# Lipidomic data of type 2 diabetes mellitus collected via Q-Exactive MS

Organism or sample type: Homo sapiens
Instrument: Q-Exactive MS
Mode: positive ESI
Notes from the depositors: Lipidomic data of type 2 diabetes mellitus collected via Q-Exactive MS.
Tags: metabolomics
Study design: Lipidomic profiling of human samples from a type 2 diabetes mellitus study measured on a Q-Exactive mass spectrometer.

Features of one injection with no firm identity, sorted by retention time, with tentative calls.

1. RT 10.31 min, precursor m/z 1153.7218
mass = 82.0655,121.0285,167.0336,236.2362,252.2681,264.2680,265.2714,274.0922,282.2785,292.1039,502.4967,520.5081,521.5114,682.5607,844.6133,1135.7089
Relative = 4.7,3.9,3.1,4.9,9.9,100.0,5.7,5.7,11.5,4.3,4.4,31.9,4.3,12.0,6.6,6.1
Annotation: Ion formula C57H105N2O21+; adduct and structure open.

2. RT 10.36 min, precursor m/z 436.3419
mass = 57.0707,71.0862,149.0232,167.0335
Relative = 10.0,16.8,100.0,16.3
label = C4H9+,C5H11+,C8H5O3+,C8H7O4+
Annotation: Ion C26H46NO4+, likely [M+NH4]+ of C26H42O4; structure open. Class: Benzene and substituted derivatives. Confidence 0.92.
Ranked candidates for C26H42O4 [M+NH4]+: Dinonyl phthalate, CCCCCCCCCOC(=O)c1ccccc1C(=O)OCCCCCCCCC (11%); Octyl decyl phthalate, CCCCCCCCCCOC(=O)c1ccccc1C(=O)OCCCCCCCC (5%); 1-O-heptyl 2-O-undecyl benzene-1,2-dicarboxylate, CCCCCCCCCCCOC(=O)c1ccccc1C(=O)OCCCCCCC (4%); bis(2-ethylheptyl) benzene-1,2-dicarboxylate, CCCCCC(CC)COC(=O)c1ccccc1C(=O)OCC(CC)CCCCC (3%); not listed (77%)

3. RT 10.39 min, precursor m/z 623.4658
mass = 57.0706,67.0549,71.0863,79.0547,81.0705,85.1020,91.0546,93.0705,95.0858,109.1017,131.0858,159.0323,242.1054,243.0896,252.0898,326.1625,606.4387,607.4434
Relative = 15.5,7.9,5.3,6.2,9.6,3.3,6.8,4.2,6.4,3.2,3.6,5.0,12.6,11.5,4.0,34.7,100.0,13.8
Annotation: By mass alone: 95.0858 C7H11+, 91.0546 C7H7+, 81.0705 C6H9+, 79.0547 C6H7+, 67.0549 C5H7+.

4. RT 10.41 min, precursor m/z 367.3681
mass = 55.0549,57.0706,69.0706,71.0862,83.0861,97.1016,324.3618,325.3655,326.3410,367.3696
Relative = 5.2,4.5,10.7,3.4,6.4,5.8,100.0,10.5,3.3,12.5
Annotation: Ion C23H47N2O+, likely [M+H]+ of C23H46N2O; structure open.

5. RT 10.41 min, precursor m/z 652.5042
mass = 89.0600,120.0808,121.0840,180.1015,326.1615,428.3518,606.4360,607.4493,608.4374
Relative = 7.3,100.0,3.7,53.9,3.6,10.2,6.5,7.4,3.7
label = -,C8H10N+,-,C10H14NO2+,-,-,-,C38H59N2O4+ (C2H7N lost),-
Annotation: Ion formula probably C40H66N3O4+. Confidence 0.69.

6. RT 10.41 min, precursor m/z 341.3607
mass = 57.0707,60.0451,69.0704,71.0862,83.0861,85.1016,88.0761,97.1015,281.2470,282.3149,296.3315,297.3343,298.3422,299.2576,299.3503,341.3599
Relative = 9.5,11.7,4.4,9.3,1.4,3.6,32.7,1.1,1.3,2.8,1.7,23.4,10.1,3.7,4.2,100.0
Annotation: Ion C22H46NO+, likely [M+H]+ of C22H45NO; structure open. What was isolated is the M+1 isotope of that ion. Confidence 0.73.

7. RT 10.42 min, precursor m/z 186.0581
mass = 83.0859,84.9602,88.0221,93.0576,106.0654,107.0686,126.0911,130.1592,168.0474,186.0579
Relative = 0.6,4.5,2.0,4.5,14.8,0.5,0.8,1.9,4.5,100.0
label = C6H11+,-,C3H6NS+ (C5H6O2 lost),C6H7N+•,C7H8N+ (CH4O2S lost),-,C7H12NO+ (COS lost),-,C8H10NOS+ (H2O lost),precursor
Annotation: Ion formula probably C8H12NO2S+. Confidence 0.62.

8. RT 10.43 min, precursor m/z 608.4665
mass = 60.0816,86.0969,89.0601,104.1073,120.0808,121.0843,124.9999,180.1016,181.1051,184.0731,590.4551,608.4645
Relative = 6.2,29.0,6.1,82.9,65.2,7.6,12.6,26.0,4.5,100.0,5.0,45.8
label = C3H10N+,C5H12N+,-,C5H14NO+,C8H10N+,-,C2H6O4P+,C10H14NO2+,-,C5H15NO4P+,C32H65NO6P+ (H2O lost),precursor
Annotation: Likely the lipid LPC 24:0 (C32H66NO7P, [M+H]+). Confidence 0.81.

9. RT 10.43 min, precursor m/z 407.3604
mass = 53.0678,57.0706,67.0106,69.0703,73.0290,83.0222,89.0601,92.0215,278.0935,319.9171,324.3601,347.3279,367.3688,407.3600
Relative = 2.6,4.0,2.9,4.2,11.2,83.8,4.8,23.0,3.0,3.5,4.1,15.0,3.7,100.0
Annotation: By mass alone: 89.0601 C4H9O2+, 73.0290 C3H5O2+.

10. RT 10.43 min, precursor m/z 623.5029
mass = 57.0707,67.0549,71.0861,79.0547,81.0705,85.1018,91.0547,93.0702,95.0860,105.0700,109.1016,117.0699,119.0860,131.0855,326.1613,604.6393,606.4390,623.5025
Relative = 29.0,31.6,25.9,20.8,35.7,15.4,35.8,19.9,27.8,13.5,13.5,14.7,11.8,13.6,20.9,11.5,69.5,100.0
label = C4H9+,C5H7+,C5H11+,C6H7+,C6H9+,C6H13+,C7H7+,C7H9+,C7H11+,C8H9+,C8H13+,C9H9+,C9H11+,C10H11+,-,-,-,precursor
Annotation: Ion formula C41H67O4+; adduct and structure open. Class: Glycerolipids. Confidence 0.98.

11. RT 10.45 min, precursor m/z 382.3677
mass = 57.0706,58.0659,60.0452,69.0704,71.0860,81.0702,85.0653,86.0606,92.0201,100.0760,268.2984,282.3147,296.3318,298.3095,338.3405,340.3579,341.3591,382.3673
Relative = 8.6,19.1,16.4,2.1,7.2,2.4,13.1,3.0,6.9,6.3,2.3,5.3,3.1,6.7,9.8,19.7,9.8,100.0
label = C4H9+,C3H8N+,C2H6NO+,C5H9+,C5H11+,C6H9+,C5H9O+,C4H8NO+,-,C5H10NO+,-,-,C20H42N+ (C4H6O2 lost),-,-,C22H46NO+ (C2H2O lost),-,precursor
Annotation: Ion formula probably C24H48NO2+. Confidence 0.84.

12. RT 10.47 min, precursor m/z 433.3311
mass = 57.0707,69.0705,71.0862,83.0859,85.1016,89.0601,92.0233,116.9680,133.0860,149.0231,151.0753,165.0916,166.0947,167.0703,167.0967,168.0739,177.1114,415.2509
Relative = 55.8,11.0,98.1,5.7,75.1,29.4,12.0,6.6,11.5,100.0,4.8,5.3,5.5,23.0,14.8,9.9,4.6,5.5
label = C4H9+,C5H9+,C5H11+,C6H11+,C6H13+,-,-,-,-,C8H5O3+,C9H11O2+,C10H13O2+,-,C9H11O3+,-,-,-,-
Annotation: Ion C27H45O4+, likely [M+H]+ of C27H44O4; structure open. Confidence 0.87.
Ranked candidates for C27H44O4 [M+H]+: CC(C)CCCCCCCOC(=O)c1ccccc1C(=O)OCCCCCCC(C)C (14%); 2-O-decyl 1-O-nonyl benzene-1,2-dicarboxylate, CCCCCCCCCCOC(=O)c1ccccc1C(=O)OCCCCCCCCC (9%); not listed (77%)

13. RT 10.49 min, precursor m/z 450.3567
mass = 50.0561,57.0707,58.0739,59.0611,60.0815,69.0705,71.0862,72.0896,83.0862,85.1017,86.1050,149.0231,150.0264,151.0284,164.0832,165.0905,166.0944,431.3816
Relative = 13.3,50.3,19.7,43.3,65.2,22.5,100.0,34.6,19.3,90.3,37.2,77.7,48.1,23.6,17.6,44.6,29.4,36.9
label = -,C4H9+,-,-,-,C5H9+,C5H11+,-,C6H11+,C6H13+,-,C8H5O3+,-,-,C10H12O2+•,C10H13O2+,-,-
Annotation: Ion formula probably C27H48NO4+. This ion alone may not settle the call. Confidence 0.64.

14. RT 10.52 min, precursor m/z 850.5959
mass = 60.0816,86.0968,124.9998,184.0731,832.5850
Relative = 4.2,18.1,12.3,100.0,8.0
label = C3H10N+,C5H12N+,C2H6O4P+,C5H15NO4P+,C48H83NO8P+ (H2O lost)
Annotation: A weak lead: PC 40:6;O, C48H84NO9P, [M+H]+. Confidence 0.68.

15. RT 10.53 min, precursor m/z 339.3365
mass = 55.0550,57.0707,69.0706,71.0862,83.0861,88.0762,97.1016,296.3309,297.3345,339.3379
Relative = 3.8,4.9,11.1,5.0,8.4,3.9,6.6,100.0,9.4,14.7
label = -,C4H9+,C5H9+,C5H11+,C6H11+,-,C7H13+,C20H42N+ (HNCO lost),-,precursor
Annotation: Tentatively [(Z)-icos-11-enyl]urea, CCCCCCCCC=CCCCCCCCCCCNC(N)=O or a related isomer (C21H42N2O, [M+H]+). Confidence 0.52.
Ranked candidates for C21H42N2O [M+H]+: [(Z)-icos-11-enyl]urea, CCCCCCCCC=CCCCCCCCCCCNC(N)=O (52%); not listed (48%)

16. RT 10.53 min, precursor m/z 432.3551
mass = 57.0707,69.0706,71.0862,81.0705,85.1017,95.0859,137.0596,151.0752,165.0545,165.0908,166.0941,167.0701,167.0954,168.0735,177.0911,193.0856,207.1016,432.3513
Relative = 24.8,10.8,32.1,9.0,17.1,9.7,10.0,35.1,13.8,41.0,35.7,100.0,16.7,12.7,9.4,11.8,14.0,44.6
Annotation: By mass alone: 95.0859 C7H11+, 85.1017 C6H13+, 81.0705 C6H9+, 71.0862 C5H11+, 69.0706 C5H9+.

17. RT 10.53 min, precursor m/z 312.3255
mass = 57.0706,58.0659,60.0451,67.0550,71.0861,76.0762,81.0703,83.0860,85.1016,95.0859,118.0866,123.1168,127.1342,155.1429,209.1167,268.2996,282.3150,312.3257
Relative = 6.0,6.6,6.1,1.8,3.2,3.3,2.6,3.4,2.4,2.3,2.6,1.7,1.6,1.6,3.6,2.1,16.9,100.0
label = C4H9+,C3H8N+,C2H6NO+,C5H7+,C5H11+,C3H10NO+,C6H9+,C6H11+,C6H13+,C7H11+,-,C9H15+,-,C10H19O+,-,C18H38N+ (C2H4O lost),-,precursor
Annotation: Ion formula C20H42NO+; adduct and structure open. Confidence 0.98.

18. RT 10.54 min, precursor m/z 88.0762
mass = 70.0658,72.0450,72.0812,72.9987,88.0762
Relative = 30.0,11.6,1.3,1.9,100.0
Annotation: Mass differences fit H2O to 70.0658. By mass alone: 72.0450 C3H6NO+, 70.0658 C4H8N+.

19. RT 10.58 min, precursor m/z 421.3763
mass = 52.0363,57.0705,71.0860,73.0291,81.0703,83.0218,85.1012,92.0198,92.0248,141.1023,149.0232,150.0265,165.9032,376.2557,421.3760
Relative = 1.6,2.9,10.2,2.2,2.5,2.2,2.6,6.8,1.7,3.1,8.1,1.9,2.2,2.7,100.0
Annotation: By mass alone: 149.0232 C8H5O3+, 141.1023 C7H13N2O+, 92.0248 C4H2N3+, 85.1012 C6H13+, 81.0703 C6H9+, 73.0291 C3H5O2+, 71.0860 C5H11+, 57.0705 C4H9+.

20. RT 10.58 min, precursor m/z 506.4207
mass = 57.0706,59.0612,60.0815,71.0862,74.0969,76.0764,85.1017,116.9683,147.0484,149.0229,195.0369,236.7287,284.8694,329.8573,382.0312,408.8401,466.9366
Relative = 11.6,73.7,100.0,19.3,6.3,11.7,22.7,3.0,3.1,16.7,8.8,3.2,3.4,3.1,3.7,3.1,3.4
label = C4H9+,-,-,C5H11+,-,-,C6H13+,-,-,C8H5O3+,-,-,-,-,-,-,-
Annotation: Ion formula probably C31H56NO4+. The call may need more than this one scan. Confidence 0.53.

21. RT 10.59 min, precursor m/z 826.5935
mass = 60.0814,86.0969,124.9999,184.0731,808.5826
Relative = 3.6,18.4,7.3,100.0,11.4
label = -,C5H12N+,C2H6O4P+,C5H15NO4P+,-
Annotation: Ion C46H85NO9P+, likely [M+H]+ of C46H84NO9P; structure open. Confidence 0.86.

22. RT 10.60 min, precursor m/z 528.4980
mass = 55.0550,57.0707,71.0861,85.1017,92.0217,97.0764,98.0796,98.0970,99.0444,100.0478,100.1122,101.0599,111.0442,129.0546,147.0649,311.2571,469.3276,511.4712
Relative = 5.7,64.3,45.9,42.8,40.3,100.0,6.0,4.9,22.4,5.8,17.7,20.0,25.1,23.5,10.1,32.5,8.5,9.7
label = C4H7+,C4H9+,C5H11+,C6H13+,-,-,-,-,C5H7O2+,-,-,C5H9O2+,C6H7O2+,C6H9O3+,C6H11O4+,-,-,-
Annotation: Ion C32H66NO4+, likely [M+NH4]+ of C32H62O4; structure open. Confidence 0.76.
Ranked candidates for C32H62O4 [M+NH4]+: bis(11-methyldodecyl) hexanedioate, CC(C)CCCCCCCCCCOC(=O)CCCCC(=O)OCCCCCCCCCCC(C)C (12%); ditridecyl hexanedioate, CCCCCCCCCCCCCOC(=O)CCCCC(=O)OCCCCCCCCCCCCC (4%); not listed (84%)

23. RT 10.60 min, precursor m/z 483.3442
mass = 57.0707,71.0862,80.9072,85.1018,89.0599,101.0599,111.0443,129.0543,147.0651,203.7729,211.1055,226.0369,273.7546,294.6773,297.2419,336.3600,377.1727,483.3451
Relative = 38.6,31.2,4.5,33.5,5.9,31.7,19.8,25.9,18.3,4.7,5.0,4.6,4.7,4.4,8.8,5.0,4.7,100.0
label = C4H9+,C5H11+,-,C6H13+,-,C5H9O2+,C6H7O2+,C6H9O3+,C6H11O4+,-,-,-,-,-,-,-,-,precursor
Annotation: Ion C29H48NaO4+, likely [M+Na]+ of C29H48O4; structure open. This ion alone may not settle the call. Confidence 0.87.

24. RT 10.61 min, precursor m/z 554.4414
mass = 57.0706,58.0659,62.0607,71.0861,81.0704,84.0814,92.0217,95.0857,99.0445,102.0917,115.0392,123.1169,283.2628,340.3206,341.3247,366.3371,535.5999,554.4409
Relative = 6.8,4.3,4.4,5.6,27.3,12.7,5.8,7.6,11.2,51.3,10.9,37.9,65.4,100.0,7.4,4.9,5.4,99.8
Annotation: Ion formula C32H60NO6+; adduct and structure open.

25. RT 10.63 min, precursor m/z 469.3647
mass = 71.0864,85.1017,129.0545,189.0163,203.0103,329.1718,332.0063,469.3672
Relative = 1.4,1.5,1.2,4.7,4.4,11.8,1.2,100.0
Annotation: Ion formula probably C29H50NaO3+. A better scan would help confirm this.
